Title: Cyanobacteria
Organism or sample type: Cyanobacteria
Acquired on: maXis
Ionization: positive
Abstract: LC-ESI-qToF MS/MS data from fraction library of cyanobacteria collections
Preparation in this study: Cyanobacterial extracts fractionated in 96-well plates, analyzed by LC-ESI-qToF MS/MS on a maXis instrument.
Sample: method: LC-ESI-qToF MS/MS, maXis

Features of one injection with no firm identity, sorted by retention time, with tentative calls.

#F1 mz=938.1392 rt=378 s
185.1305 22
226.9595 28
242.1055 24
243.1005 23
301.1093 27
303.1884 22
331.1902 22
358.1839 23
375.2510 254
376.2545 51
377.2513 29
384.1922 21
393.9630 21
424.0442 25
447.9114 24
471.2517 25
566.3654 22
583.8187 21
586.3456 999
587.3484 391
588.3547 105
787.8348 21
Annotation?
Best ion formula, uncertain: C40H50Cl6N5O4S2+. Another ion of the same compound would help confirm this. Some main peaks are unassigned, so the spectrum may be mixed.

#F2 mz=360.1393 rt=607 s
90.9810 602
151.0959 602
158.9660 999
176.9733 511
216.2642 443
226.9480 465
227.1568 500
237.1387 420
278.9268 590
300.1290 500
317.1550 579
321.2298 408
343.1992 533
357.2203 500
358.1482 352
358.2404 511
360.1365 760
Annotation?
Best ion formula, uncertain: C18H22N3O3S+. The call may need more than this one scan.
